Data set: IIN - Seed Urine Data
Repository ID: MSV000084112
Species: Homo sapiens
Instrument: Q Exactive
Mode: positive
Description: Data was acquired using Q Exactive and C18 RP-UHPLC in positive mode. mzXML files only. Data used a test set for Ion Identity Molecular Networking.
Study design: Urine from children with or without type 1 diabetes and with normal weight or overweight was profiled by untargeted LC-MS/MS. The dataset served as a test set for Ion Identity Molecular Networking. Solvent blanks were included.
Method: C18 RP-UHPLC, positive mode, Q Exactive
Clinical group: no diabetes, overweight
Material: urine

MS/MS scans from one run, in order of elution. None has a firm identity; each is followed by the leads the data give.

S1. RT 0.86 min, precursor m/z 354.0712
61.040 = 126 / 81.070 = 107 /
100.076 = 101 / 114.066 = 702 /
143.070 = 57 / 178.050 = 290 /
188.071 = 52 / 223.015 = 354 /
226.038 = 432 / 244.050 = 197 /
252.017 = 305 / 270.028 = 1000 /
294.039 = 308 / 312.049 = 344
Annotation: Reads as metal adduct ion. (p = 0.52)

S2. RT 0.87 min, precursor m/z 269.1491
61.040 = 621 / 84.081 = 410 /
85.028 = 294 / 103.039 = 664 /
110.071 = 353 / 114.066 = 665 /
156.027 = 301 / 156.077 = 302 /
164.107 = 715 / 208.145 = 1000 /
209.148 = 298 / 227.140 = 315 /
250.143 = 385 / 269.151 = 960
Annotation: Ion C13H21N2O4+, likely [M+H]+ of C13H20N2O4; structure open. Class: Carboxylic acids and derivatives. A better scan would help confirm this. (p = 0.72).
Fragment ions: m/z 269.151 precursor; m/z 227.140 C11H19N2O3+ loss of C2H2O; m/z 164.107 C10H14NO+ loss of C3H7NO3; m/z 103.039 C4H7O3+ loss of C9H14N2O; m/z 85.028 C4H5O2+ loss of C9H16N2O2; m/z 84.081 C5H10N+ loss of C8H11NO4

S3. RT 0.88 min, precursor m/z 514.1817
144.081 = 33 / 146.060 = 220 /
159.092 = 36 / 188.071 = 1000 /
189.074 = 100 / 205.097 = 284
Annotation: Formula candidates: C25H28N3O9+ (95% of fragment height).

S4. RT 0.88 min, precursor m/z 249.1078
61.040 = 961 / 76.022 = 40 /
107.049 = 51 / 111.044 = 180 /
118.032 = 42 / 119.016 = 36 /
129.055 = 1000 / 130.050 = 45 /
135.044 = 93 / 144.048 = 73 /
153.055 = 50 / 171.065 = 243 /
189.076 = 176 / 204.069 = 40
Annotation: Ion C9H17N2O6+, likely [M+H]+ of C9H16N2O6; structure open. (p = 0.75).
Fragment ions: m/z 189.076 C8H13O5+ loss of CH4N2O; m/z 171.065 C8H11O4+ loss of CH6N2O2; m/z 153.055 C8H9O3+ loss of CH8N2O3; m/z 135.044 C8H7O2+ loss of CH10N2O4; m/z 130.050 C5H8NO3+ loss of C4H9NO3; m/z 129.055 C6H9O3+ loss of C3H8N2O3; m/z 111.044 C6H7O2+ loss of C3H10N2O4; m/z 107.049 C7H7O+ loss of C2H10N2O5

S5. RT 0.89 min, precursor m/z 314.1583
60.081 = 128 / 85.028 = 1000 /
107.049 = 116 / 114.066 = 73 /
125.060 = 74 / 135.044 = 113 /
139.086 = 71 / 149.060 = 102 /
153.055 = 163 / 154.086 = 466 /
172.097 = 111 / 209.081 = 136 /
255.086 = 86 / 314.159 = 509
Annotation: Probably CAR 8:3;O2, C15H23NO6, as [M+H]+. (p = 0.72).
Fragment ions: m/z 314.159 precursor; m/z 255.086 C12H15O6+ loss of C3H9N; m/z 209.081 C11H13O4+ loss of C4H11NO2; m/z 172.097 C8H14NO3+ loss of C7H10O3; m/z 154.086 C8H12NO2+ loss of C7H12O4; m/z 153.055 C8H9O3+ loss of C7H15NO3; m/z 149.060 C9H9O2+ loss of C6H15NO4; m/z 135.044 C8H7O2+ loss of C7H17NO4; m/z 125.060 C7H9O2+ loss of C8H15NO4; m/z 107.049 C7H7O+; m/z 85.028 C4H5O2+; m/z 60.081 C3H10N+

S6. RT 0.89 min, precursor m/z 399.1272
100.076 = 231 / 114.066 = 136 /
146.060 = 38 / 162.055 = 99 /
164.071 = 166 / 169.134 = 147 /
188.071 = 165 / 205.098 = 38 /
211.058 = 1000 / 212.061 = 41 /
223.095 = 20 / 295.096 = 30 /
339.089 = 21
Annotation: Formula candidates: C20H20FN4O2S+ (97% of fragment height); C17H20N4NaO6+ (97% of fragment height). If right, neutral C20H19FN4O2S, [M+H]+. If C20H20FN4O2S+: fragments: 188.071 C11H10NO2+, 164.071 C9H10NO2+, 162.055 C9H8NO2+, 114.066 C4H8N3O+, 100.076 C5H10NO+.

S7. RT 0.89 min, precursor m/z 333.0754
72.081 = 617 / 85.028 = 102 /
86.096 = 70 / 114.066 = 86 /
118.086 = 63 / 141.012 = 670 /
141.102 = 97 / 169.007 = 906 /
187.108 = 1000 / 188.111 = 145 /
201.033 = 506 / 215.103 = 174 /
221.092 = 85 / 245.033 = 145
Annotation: [M+H]+ of C12H16N2O7S; best candidate, uncertain: COC(=O)Cc1cn(C2OC(CO)C(O)C2O)c(=S)[nH]c1=O. Class: Pyrimidine nucleosides. (p = 0.69).
Fragment ions: m/z 221.092 C11H13N2O3+ loss of CH4O4S; m/z 215.103 C9H15N2O4+ loss of C3H2O3S; m/z 201.033 C7H9N2O3S+ loss of C5H8O4; m/z 187.108 C8H15N2O3+ loss of C4H2O4S; m/z 169.007 C6H5N2O2S+ loss of C6H12O5; m/z 141.102 C7H13N2O+ loss of C5H4O6S; m/z 141.012 C5H5N2OS+ loss of C7H12O6; m/z 118.086 C5H12NO2+; m/z 86.096 C5H12N+; m/z 85.028 C4H5O2+; m/z 72.081 C4H10N+
Chance of each structure: COC(=O)Cc1cn(C2OC(CO)C(O)C2O)c(=S)[nH]c1=O as [M+H]+, p=69%; COC(=O)CSc1[nH]c(=O)cc[n+]1C1OC(CO)C(O)C1O as [M+H]+, p=4%; something else, p=27%

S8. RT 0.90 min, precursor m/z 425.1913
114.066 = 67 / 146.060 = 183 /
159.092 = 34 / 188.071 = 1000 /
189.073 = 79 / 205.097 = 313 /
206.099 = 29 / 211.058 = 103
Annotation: Formula candidates: C19H26N6NaO4+ (95% of fragment height). If right, neutral C19H26N6O4, [M+Na]+. If C19H26N6NaO4+: fragment formulas: 211.058 C6H7N6O3+, 205.097 C11H13N2O2+, 188.071 C11H10NO2+, 146.060 C9H8NO+, 114.066 C4H8N3O+.

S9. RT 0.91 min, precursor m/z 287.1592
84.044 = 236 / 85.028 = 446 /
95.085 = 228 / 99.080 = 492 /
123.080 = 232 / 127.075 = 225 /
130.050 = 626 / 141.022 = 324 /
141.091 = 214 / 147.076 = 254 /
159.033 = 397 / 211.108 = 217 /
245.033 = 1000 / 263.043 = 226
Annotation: Ion C13H23N2O5+, likely [M+H]+ of C13H22N2O5; structure open. Class: Carboxylic acids and derivatives. A better scan would help confirm this. (p = 0.71).
Fragment ions: m/z 211.108 C10H15N2O3+ loss of C3H8O2; m/z 147.076 C5H11N2O3+ loss of C8H12O2; m/z 141.091 C8H13O2+ loss of C5H10N2O3; m/z 130.050 C5H8NO3+ loss of C8H15NO2; m/z 127.075 C7H11O2+ loss of C6H12N2O3; m/z 123.080 C8H11O+ loss of C5H12N2O4; m/z 99.080 C6H11O+ loss of C7H12N2O4; m/z 95.085 C7H11+ loss of C6H12N2O5; m/z 85.028 C4H5O2+; m/z 84.044 C4H6NO+

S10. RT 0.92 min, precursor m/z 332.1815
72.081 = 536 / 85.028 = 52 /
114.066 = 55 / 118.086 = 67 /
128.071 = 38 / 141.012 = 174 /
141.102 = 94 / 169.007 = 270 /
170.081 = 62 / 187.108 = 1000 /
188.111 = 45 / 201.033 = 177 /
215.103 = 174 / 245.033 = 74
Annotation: Tentatively Asp-Val-Val, CC(C)C(NC(=O)C(NC(=O)C(N)CC(=O)O)C(C)C)C(=O)O or a related isomer (C14H25N3O6, [M+H]+). (p = 0.51).
Fragment ions: m/z 215.103 C9H15N2O4+ loss of C5H11NO2; m/z 187.108 C8H15N2O3+ loss of C6H11NO3; m/z 170.081 C8H12NO3+ loss of C6H14N2O3; m/z 141.102 C7H13N2O+ loss of C7H13NO5; m/z 118.086 C5H12NO2+; m/z 114.066 C4H8N3O+; m/z 85.028 C4H5O2+; m/z 72.081 C4H10N+
Chance of each structure for C14H25N3O6 [M+H]+: Asp-Val-Val, CC(C)C(NC(=O)C(NC(=O)C(N)CC(=O)O)C(C)C)C(=O)O, p=15%; Val-Asp-Val, CC(C)C(N)C(=O)NC(CC(=O)O)C(=O)NC(C(=O)O)C(C)C, p=3%; something else, p=82%

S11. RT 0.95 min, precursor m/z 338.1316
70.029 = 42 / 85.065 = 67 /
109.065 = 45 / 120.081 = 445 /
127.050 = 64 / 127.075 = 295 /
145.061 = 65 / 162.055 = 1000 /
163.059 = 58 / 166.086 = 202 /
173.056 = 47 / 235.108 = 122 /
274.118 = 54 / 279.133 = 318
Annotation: Small ions: 145.061 C5H9N2O3+, 127.075 C7H11O2+, 127.050 C5H7N2O2+, 120.081 C8H10N+, 85.065 C5H9O+.

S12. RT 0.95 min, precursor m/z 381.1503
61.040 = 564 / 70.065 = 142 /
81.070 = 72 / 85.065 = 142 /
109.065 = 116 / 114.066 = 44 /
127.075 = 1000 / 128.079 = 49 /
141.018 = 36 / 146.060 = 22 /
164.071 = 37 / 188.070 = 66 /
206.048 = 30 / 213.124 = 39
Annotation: Small ions: 127.075 C7H11O2+, 109.065 C7H9O+, 85.065 C5H9O+, 81.070 C6H9+, 70.065 C4H8N+.

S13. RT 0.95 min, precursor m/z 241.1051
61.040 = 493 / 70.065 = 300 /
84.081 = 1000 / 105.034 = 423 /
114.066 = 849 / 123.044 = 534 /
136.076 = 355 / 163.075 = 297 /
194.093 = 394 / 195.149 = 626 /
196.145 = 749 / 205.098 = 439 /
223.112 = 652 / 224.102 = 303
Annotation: Small ions: 114.066 C4H8N3O+, 84.081 C5H10N+, 70.065 C4H8N+.

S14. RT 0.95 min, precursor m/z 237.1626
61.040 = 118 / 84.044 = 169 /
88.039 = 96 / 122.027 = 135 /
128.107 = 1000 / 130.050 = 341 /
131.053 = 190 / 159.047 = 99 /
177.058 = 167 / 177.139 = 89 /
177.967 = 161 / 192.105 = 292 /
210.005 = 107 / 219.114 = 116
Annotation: Mass differences fit C2H7N to 192.105.

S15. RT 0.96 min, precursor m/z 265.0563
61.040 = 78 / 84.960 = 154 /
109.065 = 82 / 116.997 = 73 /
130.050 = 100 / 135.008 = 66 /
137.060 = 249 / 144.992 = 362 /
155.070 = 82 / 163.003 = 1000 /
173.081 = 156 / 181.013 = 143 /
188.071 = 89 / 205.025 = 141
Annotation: Small ions: 130.050 C5H8NO3+.

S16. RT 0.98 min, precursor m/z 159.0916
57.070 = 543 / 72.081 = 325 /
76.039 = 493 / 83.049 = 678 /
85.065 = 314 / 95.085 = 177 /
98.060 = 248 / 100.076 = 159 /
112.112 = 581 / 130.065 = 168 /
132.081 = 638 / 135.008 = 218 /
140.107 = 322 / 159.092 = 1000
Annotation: Ion C10H11N2+, likely [M+H]+ of C10H10N2; structure open. Some main peaks are unassigned, so the spectrum may be mixed.

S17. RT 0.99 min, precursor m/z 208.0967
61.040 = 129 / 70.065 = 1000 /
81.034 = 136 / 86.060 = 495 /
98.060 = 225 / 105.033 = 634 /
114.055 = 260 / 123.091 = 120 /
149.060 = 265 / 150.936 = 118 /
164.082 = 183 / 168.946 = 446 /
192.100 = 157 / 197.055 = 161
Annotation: Tentative composition C11H14NO3+. (p = 0.78).
Fragment ions: m/z 164.082 C10H12O2+•; m/z 149.060 C9H9O2+ loss of C2H5NO; m/z 114.055 C5H8NO2+ loss of C6H6O; m/z 105.033 C7H5O+ loss of C4H9NO2; m/z 98.060 C5H8NO+ loss of C6H6O2; m/z 86.060 C4H8NO+ loss of C7H6O2; m/z 81.034 C5H5O+ loss of C6H9NO2; m/z 70.065 C4H8N+ loss of C7H6O3

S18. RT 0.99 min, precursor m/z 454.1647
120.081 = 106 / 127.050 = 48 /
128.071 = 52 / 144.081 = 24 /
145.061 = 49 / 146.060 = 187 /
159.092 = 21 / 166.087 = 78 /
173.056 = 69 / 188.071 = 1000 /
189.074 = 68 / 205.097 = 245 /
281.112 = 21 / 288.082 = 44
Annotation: Tentative composition C19H25N4O9+. The selected precursor is its M+1 isotope peak. (p = 0.51)

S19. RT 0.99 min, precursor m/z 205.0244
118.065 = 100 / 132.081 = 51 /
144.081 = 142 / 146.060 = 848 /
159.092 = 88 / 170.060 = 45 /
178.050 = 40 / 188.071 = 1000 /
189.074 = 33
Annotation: Reads as calcium adduct ion (CaC3H9N4O4+). A better scan would help confirm this. (p = 0.80)

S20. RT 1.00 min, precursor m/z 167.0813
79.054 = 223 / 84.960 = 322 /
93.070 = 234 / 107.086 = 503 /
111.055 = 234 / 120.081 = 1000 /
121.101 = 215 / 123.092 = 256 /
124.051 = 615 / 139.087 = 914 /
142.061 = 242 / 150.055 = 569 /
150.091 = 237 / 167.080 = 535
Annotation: Ion C8H11N2O2+, likely [M+H]+ of C8H10N2O2; structure open.

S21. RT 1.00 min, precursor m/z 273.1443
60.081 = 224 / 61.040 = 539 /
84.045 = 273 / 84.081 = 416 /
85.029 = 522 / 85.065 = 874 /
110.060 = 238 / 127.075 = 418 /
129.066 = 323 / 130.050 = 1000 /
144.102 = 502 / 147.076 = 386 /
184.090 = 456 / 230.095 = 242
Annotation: Ion C12H21N2O5+, likely [M+H]+ of C12H20N2O5; structure open. Class: Carboxylic acids and derivatives. (p = 0.82).
Fragment ions: m/z 147.076 C5H11N2O3+ loss of C7H10O2; m/z 144.102 C7H14NO2+ loss of C5H7NO3; m/z 130.050 C5H8NO3+ loss of C7H13NO2; m/z 129.066 C5H9N2O2+ loss of C7H12O3; m/z 127.075 C7H11O2+ loss of C5H10N2O3; m/z 110.060 C6H8NO+ loss of C6H13NO4; m/z 85.065 C5H9O+ loss of C7H12N2O4; m/z 85.029 C4H5O2+ loss of C8H16N2O3; m/z 84.081 C5H10N+ loss of C7H11NO5; m/z 84.045 C4H6NO+ loss of C8H15NO4; m/z 60.081 C3H10N+

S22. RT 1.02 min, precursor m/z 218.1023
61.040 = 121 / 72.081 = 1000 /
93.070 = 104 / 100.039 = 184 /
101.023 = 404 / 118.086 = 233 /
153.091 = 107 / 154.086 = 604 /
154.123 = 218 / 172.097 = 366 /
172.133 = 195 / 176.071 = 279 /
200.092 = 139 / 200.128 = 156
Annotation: [M+H]+ of C9H15NO5; best candidate, uncertain: 2-(3-carboxypropanoylamino)-3-methylbutanoic acid, CC(C)C(NC(=O)CCC(=O)O)C(=O)O. Class: Carboxylic acids and derivatives. (p = 0.67).
Fragment ions: m/z 200.092 C9H14NO4+ loss of H2O; m/z 172.097 C8H14NO3+ loss of CH2O2; m/z 154.086 C8H12NO2+ loss of CH2O2 + H2O; m/z 118.086 C5H12NO2+ loss of C4H4O3; m/z 101.023 C4H5O3+ loss of C5H11NO2; m/z 100.039 C4H6NO2+ loss of C5H10O3; m/z 93.070 C7H9+ loss of C2H7NO5; m/z 72.081 C4H10N+ loss of C5H6O5
Chance of each structure for C9H15NO5 [M+H]+: 2-(3-carboxypropanoylamino)-3-methylbutanoic acid, CC(C)C(NC(=O)CCC(=O)O)C(=O)O, p=67%; N-(3-carboxypropanoyl)-norvaline, CCCC(NC(=O)CCC(=O)O)C(=O)O, p=4%; something else, p=29%

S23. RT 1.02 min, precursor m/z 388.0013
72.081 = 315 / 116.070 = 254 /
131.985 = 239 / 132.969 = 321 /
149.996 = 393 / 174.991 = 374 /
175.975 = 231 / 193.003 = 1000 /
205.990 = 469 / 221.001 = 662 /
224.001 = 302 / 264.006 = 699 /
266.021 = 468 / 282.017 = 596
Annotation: Reads as iron adduct ion (FeC18H10N3O4+). (p = 0.78)

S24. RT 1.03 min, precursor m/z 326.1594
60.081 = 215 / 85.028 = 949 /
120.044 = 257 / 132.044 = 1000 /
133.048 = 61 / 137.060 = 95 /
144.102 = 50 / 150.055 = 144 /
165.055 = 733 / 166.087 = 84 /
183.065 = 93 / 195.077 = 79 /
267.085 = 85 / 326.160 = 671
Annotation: Ion C16H24NO6+, likely [M+H]+ of C16H23NO6; structure open. (p = 0.75).
Fragment ions: m/z 326.160 precursor; m/z 267.085 C13H15O6+ loss of C3H9N; m/z 183.065 C9H11O4+ loss of C7H13NO2; m/z 166.087 C9H12NO2+ loss of C7H12O4; m/z 165.055 C9H9O3+ loss of C7H15NO3; m/z 150.055 C8H8NO2+ loss of C8H16O4; m/z 144.102 C7H14NO2+ loss of C9H10O4; m/z 137.060 C8H9O2+ loss of C8H15NO4; m/z 132.044 C8H6NO+ loss of C8H18O5; m/z 120.044 C7H6NO+; m/z 85.028 C4H5O2+; m/z 60.081 C3H10N+

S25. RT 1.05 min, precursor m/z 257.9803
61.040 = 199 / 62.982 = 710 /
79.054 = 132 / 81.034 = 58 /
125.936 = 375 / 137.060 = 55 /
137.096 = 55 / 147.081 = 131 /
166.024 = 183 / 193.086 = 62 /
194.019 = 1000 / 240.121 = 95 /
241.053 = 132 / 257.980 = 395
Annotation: Unknown.

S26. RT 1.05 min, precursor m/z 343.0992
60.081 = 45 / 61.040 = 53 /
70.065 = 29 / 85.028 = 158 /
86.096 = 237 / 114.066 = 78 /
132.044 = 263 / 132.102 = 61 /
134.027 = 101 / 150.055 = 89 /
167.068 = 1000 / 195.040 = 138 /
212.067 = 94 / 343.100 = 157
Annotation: Mass differences fit C6H8O6 to 167.068. Small ions: 86.096 C5H12N+, 85.028 C4H5O2+.

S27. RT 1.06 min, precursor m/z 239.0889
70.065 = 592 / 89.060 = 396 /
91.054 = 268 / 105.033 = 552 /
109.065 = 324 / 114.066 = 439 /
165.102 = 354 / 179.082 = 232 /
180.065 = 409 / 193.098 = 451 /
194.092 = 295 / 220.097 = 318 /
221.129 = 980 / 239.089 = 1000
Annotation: Small ions: 165.102 C9H13N2O+, 114.066 C4H8N3O+, 89.060 C4H9O2+, 70.065 C4H8N+.

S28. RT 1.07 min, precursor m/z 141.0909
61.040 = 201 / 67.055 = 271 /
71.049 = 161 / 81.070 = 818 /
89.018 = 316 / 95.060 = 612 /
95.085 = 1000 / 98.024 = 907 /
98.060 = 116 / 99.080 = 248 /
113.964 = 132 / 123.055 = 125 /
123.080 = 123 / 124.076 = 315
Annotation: Ion C8H13O2+, likely [M+H]+ of C8H12O2; structure open.

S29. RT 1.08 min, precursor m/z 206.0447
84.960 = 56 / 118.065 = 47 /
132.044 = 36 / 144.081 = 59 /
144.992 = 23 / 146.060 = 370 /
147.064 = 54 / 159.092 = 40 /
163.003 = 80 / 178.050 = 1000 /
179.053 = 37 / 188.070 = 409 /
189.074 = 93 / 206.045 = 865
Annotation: [M+H]+ of C10H7NO4, probably xanthurenic acid, O=C(O)c1cc(O)c2cccc(O)c2n1. Class: Quinolines and derivatives. (p = 0.75).
Fragment ions: m/z 206.045 precursor; m/z 178.050 C9H8NO3+ loss of CO; m/z 118.065 C8H8N+ loss of C2O4
Chance of each structure for C10H7NO4 [M+H]+: xanthurenic acid, O=C(O)c1cc(O)c2cccc(O)c2n1, p=75%; something else, p=25%
